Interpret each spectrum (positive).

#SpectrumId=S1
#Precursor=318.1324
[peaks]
135.0450[0.47] (C8H7O2+)
143.0492[0.14] (C10H7O+)
149.0236[0.35] (C8H5O3+)
173.0585[0.07]
177.0559[0.11]
201.0546[1.00] (C12H9O3+)
202.0576[0.19]
205.0497[0.60] (C11H9O4+)
272.1291[0.59] (C16H18NO3+ loss of CH2O2)
273.1316[0.18]
Result: Tentatively Piperodione, O=C(CCC(=O)c1ccc2c(c1)OCO2)C(=O)N1CCCCC1 (C17H19NO5, [M+H]+). Eluted at 5.3 min.
Structure candidates for C17H19NO5 [M+H]+, most likely first: Piperodione, O=C(CCC(=O)c1ccc2c(c1)OCO2)C(=O)N1CCCCC1 0.55; CC(C)C(NC(=O)C=CC=Cc1ccc2c(c1)OCO2)C(=O)O 0.03; not listed 0.42

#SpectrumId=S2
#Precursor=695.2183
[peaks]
135.0437[1.00] (C8H7O2+)
145.0492[0.26] (C6H9O4+)
151.0388[0.32] (C8H7O3+)
173.0603[0.44] (C11H9O2+)
185.0592[0.66] (C12H9O2+)
203.0702[0.80] (C12H11O3+)
233.0811[0.52] (C13H13O4+)
323.0914[0.35] (C19H15O5+)
335.0914[0.40] (C20H15O5+)
353.1022[0.49] (C20H17O6+)
Result: [M+H]+ of C32H38O17; a weak lead is OCC1OC(OC2C(O)C(CO)OC(Oc3cc4c(cc3C3OCC5C(c6ccc7c(c6)OCO7)OCC35)OCO4)C2O)C(O)C(O)C1O or something close to it. Class: Lignan glycosides. Eluted at 4.2 min.
Structure candidates for C32H38O17 [M+H]+, most likely first: Neocuscutoside C, OCC1OC(OCC2OC(Oc3cc4c(cc3C3OCC5C(c6ccc7c(c6)OCO7)OCC35)OCO4)C(O)C(O)C2O)C(O)C(O)C1O 0.20; Sesaminol glucosyl-(1->2)-glucoside, OCC1OC(OC2C(Oc3cc4c(cc3C3OCC5C(c6ccc7c(c6)OCO7)OCC35)OCO4)OC(CO)C(O)C2O)C(O)C(O)C1O 0.16; OCC1OC(OC2C(CO)OC(Oc3cc4c(cc3C3OCC5C(c6ccc7c(c6)OCO7)OCC35)OCO4)C(O)C2O)C(O)C(O)C1O 0.07; OCC1OC(OC2C(O)C(CO)OC(Oc3cc4c(cc3C3OCC5C(c6ccc7c(c6)OCO7)OCC35)OCO4)C2O)C(O)C(O)C1O 0.04; not listed 0.53

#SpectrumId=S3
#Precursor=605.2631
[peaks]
286.1451[0.02]
308.1265[1.00] (C17H19NNaO3+)
309.1290[0.21]
310.1469[0.03]
320.1254[0.95] (C18H19NNaO3+)
321.1297[0.19]
322.1296[0.03]
326.1428[0.03]
338.1360[0.04] (C18H21NNaO4+)
Result: Likely formula C35H38N2O6 ([M+Na]+, ion C35H38N2NaO6+). This ion alone may not settle the call. Eluted at 5.8 min.

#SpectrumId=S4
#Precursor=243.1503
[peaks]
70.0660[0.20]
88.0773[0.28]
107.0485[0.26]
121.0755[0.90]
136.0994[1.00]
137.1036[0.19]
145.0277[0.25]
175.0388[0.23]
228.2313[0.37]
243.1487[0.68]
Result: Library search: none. No formula scored well. By mass alone: 121.0755 C7H9N2+. Eluted at 4.7 min.

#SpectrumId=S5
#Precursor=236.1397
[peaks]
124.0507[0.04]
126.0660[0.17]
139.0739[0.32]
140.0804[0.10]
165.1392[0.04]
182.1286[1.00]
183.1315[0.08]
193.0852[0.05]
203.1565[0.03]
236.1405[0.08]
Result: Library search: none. Ranked ion formulas (unconfirmed): C12H18N3O2+, score 0.39. By mass alone: 126.0660 C5H8N3O+. Eluted at 4.2 min.

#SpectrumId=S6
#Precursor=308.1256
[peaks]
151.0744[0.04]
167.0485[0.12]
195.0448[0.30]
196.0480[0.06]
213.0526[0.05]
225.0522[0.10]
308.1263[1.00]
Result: Likely calcium adduct ion: CaC10H24N2O6+. Eluted at 5.7 min.

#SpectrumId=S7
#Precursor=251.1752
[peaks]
135.0912[0.25] (C8H11N2+)
136.0973[0.11]
146.0834[0.16] (C9H10N2+•)
164.0902[0.11]
165.1018[0.15] (C9H13N2O+ loss of C5H10O)
191.1532[0.37]
192.1605[0.16]
195.1124[0.88] (C10H15N2O2+ loss of C4H8)
203.1544[1.00] (C13H19N2+ loss of CH4O2)
251.1730[0.26] (C14H23N2O2+ (precursor))
Result: Likely formula C14H22N2O2 ([M+H]+, ion C14H23N2O2+). Eluted at 4.6 min.

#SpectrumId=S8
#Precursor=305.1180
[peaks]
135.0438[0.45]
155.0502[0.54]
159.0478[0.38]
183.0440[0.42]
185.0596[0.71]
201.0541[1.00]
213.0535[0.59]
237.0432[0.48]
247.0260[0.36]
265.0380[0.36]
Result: Best ion formula, uncertain: C20H17O3+. Some main peaks are unassigned, so the spectrum may be mixed. Eluted at 5.8 min.

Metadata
Source given for the study: food metagenome
Mass spectrometer: maXis
Preparation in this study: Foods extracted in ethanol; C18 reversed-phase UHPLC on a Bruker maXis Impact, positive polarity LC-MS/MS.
Sample metadata: extract: ethanol; method: C18 RP-UHPLC, positive mode, maXis Impact; dose: 10x dilution; material: food
Study: FOOD Project - Plate 1
